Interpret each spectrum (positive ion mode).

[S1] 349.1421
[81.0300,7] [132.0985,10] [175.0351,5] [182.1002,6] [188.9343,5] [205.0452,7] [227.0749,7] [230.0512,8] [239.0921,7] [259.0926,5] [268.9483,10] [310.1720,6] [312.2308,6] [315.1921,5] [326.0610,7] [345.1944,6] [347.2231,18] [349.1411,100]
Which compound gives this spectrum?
Best ion formula, uncertain: C20H22NaO4+. A better scan would help confirm this. RT 7.2 min.

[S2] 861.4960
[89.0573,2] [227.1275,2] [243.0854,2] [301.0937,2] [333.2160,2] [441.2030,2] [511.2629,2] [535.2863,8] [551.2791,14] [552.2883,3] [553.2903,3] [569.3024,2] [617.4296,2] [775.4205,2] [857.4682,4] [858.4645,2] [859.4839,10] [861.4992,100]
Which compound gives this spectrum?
No confident match or formula. RT 7.2 min.

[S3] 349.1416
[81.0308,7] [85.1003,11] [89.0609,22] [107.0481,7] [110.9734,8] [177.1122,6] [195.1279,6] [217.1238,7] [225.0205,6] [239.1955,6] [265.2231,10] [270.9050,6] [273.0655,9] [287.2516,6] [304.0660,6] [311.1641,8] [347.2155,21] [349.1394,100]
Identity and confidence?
Best ion formula, uncertain: C20H22NaO4+. A better scan would help confirm this. RT 7.2 min.

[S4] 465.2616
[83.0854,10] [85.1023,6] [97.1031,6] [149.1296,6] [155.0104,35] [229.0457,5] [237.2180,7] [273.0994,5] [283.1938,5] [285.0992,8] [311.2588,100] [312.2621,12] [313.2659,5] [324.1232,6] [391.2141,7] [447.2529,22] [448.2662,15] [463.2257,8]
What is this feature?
Best ion formula, uncertain: C27H38NaO5+. (p = 0.59). RT 7.2 min.
Peak formulas, by exact mass: 83.0854 C6H11+ | 237.2180 C14H30NaO+ | 311.2588 C19H35O3+ | 447.2529 C27H36NaO4+ (loss of H2O)

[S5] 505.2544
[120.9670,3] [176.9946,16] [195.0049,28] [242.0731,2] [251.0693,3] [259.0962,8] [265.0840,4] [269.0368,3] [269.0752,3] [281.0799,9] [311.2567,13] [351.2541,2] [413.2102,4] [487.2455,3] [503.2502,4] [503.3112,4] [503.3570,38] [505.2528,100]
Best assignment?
Best ion formula, uncertain: C22H43NaO9P+. A better scan would help confirm this. (p = 0.73). RT 7.2 min.
Peak formulas, by exact mass: 259.0962 C15H15O4+ | 269.0752 C7H19NaO7P+ | 281.0799 C10H18O7P+ | 351.2541 C21H35O4+ | 413.2102 C21H34O6P+ (loss of CH9NaO3) | 487.2455 C22H41NaO8P+ (loss of H2O) | 505.2528 precursor

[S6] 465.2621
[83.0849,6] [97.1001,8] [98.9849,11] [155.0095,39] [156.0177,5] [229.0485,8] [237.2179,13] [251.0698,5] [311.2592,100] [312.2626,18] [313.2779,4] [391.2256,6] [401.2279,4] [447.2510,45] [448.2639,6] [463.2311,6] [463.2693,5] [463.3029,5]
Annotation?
A weak lead: LPG 16:1, C22H43O9P, [M+H-H2O]+. (p = 0.62). RT 7.3 min.
Peak formulas, by exact mass: 83.0849 C6H11+ | 98.9849 H4O4P+ | 155.0095 C3H8O5P+ | 311.2592 C19H35O3+ | 391.2256 C19H36O6P+ (loss of C3H6O2) | 447.2510 C22H40O7P+ (loss of H2O)

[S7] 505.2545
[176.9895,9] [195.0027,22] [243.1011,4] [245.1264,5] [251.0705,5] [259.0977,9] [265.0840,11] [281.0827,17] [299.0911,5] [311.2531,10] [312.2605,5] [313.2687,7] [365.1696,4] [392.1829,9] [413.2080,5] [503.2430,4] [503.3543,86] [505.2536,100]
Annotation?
Best ion formula, uncertain: C22H43NaO9P+. A better scan would help confirm this. RT 7.3 min.

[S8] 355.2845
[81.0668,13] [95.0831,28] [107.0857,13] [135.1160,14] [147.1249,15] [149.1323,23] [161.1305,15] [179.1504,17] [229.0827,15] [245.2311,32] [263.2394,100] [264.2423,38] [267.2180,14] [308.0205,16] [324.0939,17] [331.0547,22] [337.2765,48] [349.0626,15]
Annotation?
The ion is C21H39O4+. Some main peaks are unassigned, so the spectrum may be mixed. RT 7.3 min.

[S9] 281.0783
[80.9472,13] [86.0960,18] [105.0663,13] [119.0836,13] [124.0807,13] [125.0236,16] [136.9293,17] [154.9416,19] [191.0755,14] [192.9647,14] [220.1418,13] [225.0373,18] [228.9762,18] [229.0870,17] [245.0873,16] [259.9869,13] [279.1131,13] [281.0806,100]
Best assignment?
Fragments with one fitting formula: 125.0236 C6H5O3+, 86.0960 C5H12N+. Possible markers: 86.0960 (leucine or isoleucine immonium). RT 7.3 min.

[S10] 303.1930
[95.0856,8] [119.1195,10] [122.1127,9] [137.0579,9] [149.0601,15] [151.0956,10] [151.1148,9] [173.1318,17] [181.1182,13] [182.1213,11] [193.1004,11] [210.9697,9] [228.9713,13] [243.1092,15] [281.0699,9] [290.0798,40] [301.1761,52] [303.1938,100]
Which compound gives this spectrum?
Best ion formula, uncertain: C17H28NaO3+. RT 7.3 min.

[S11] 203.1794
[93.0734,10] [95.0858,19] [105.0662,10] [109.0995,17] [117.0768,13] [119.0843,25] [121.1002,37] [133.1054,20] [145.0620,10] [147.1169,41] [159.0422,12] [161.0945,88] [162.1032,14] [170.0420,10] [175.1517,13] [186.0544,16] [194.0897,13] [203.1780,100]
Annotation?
The ion is C15H23+. RT 7.3 min.

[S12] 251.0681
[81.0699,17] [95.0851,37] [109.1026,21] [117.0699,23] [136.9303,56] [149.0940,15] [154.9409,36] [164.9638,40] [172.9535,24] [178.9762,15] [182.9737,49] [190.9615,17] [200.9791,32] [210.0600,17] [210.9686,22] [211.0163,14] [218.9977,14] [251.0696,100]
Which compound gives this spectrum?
Fragments with one fitting formula: 117.0699 C9H9+, 95.0851 C7H11+, 81.0699 C6H9+. RT 7.4 min.

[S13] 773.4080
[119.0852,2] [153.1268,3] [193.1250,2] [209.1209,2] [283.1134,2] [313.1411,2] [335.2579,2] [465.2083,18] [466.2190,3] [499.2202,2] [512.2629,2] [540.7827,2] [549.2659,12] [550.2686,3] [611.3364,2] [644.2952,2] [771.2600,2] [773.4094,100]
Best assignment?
Fragments with one fitting formula: 119.0852 C9H11+. RT 7.4 min.

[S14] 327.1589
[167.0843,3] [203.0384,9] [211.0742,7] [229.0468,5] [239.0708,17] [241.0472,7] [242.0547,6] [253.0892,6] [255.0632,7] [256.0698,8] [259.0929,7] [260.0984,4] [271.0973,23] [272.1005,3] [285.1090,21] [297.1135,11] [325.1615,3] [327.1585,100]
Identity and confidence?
The ion is C20H23O4+. A better scan would help confirm this. RT 7.4 min.

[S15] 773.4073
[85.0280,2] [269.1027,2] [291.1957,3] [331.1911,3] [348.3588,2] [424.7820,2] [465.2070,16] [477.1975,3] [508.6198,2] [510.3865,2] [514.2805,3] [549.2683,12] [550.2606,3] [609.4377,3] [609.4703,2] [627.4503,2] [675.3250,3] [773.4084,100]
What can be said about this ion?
Fragments with one fitting formula: 85.0280 C4H5O2+. RT 7.5 min.

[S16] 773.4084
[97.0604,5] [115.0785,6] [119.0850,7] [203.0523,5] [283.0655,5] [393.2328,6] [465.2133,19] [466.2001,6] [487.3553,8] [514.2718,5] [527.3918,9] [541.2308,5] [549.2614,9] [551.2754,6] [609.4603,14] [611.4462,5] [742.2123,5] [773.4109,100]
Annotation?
Fragments with one fitting formula: 119.0850 C9H11+. RT 7.5 min.

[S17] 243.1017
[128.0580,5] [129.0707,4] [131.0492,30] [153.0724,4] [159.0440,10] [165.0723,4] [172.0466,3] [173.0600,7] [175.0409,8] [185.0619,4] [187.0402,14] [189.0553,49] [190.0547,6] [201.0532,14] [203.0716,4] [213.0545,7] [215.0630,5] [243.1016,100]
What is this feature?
The ion is C15H15O3+. A better scan would help confirm this. (p = 0.98). RT 7.5 min.
Chance of each structure: Auraptenol, C=C(C)C(O)Cc1c(OC)ccc2ccc(=O)oc12 as [M+H-H2O]+ (0.13) | Meranzin, COc1ccc2ccc(=O)oc2c1CC(O)C(C)(C)O as [M+H-2H2O]+ (0.04) | not listed (0.83)
Peak formulas, by exact mass: 129.0707 C10H9+ | 131.0492 C9H7O+ | 159.0440 C10H7O2+ (loss of C5H8O) | 173.0600 C11H9O2+ (loss of C4H6O) | 189.0553 C11H9O3+ (loss of C4H6) | 213.0545 C13H9O3+ (loss of C2H6) | 243.1016 precursor

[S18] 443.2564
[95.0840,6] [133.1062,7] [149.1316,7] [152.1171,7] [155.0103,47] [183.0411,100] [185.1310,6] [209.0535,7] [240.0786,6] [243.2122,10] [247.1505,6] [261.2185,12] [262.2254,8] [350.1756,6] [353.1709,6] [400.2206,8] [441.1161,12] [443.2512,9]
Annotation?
Best ion formula, uncertain: C23H40O6P+. This ion alone may not settle the call. (p = 0.63). RT 7.5 min.
Peak formulas, by exact mass: 149.1316 C11H17+ | 155.0103 C3H8O5P+ | 183.0411 C5H12O5P+ | 443.2512 precursor

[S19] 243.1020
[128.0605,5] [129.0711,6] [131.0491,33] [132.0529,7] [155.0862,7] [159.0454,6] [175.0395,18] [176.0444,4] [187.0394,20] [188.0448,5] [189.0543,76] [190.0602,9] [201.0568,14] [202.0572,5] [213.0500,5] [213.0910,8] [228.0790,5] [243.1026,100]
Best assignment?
The ion is C15H15O3+. A better scan would help confirm this. (p = 0.98). RT 7.5 min.
Chance of each structure: Auraptenol, C=C(C)C(O)Cc1c(OC)ccc2ccc(=O)oc12 as [M+H-H2O]+ (0.13) | Meranzin, COc1ccc2ccc(=O)oc2c1CC(O)C(C)(C)O as [M+H-2H2O]+ (0.04) | not listed (0.83)
Peak formulas, by exact mass: 131.0491 C9H7O+ | 155.0862 C12H11+ (loss of C3H4O3) | 175.0395 C10H7O3+ (loss of C5H8) | 187.0394 C11H7O3+ (loss of C4H8) | 189.0543 C11H9O3+ (loss of C4H6) | 213.0910 C14H13O2+ (loss of CH2O) | 243.1026 precursor

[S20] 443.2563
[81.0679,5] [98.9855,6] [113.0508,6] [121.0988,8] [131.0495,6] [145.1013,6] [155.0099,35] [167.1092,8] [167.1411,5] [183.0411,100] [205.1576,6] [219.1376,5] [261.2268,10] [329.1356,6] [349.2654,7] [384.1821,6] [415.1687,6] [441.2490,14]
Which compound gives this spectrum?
Best ion formula, uncertain: C23H40O6P+. This ion alone may not settle the call. (p = 0.69). RT 7.5 min.
Peak formulas, by exact mass: 131.0495 C9H7O+ | 145.1013 C11H13+ | 155.0099 C3H8O5P+ | 183.0411 C5H12O5P+ | 205.1576 C14H21O+ | 219.1376 C14H19O2+

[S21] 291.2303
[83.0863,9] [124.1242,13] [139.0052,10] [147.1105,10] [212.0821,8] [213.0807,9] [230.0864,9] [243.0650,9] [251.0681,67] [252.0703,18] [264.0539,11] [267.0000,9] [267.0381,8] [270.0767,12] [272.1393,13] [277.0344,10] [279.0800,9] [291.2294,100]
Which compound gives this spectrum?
Fragments with one fitting formula: 83.0863 C6H11+. RT 7.5 min.

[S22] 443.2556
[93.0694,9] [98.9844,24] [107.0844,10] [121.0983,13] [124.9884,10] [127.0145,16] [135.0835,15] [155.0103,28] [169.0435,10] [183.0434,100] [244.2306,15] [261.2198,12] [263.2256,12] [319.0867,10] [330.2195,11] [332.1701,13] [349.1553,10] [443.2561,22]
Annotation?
Best ion formula, uncertain: C23H40O6P+. This ion alone may not settle the call. (p = 0.81). RT 7.6 min.
Peak formulas, by exact mass: 93.0694 C7H9+ | 98.9844 H4O4P+ | 127.0145 C2H8O4P+ | 155.0103 C3H8O5P+ | 183.0434 C12H7O2+ | 261.2198 C18H29O+ | 330.2195 C21H30O3+• | 443.2561 precursor

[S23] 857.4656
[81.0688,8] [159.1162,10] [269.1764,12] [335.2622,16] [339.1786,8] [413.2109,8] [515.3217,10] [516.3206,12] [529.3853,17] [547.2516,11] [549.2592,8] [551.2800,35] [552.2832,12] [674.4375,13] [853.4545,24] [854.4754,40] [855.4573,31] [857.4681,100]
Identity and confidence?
Fragments with one fitting formula: 159.1162 C12H15+. RT 7.6 min.

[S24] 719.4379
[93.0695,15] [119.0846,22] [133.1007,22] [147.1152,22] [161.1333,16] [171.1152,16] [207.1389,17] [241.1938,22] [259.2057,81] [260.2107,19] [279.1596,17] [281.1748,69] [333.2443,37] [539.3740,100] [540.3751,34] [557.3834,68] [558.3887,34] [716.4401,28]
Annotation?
Best ion formula, uncertain: C40H63O11+. A better scan would help confirm this. (p = 0.73). RT 7.6 min.
Peak formulas, by exact mass: 93.0695 C7H9+ | 119.0846 C9H11+ | 133.1007 C10H13+ | 161.1333 C12H17+ | 207.1389 C13H19O2+ | 241.1938 C18H25+ | 259.2057 C18H27O+ | 279.1596 C16H23O4+ | 281.1748 C16H25O4+ | 539.3740 C34H51O5+ | 557.3834 C34H53O6+

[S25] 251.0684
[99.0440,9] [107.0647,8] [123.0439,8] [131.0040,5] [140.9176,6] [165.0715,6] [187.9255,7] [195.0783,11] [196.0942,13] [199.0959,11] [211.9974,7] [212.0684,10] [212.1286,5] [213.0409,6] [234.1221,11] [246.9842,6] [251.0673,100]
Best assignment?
The ion is C14H12NaO3+. This ion alone may not settle the call. RT 7.6 min.

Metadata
Organism: Citrus sinensis
Acquired on: maXis 4G
Preparation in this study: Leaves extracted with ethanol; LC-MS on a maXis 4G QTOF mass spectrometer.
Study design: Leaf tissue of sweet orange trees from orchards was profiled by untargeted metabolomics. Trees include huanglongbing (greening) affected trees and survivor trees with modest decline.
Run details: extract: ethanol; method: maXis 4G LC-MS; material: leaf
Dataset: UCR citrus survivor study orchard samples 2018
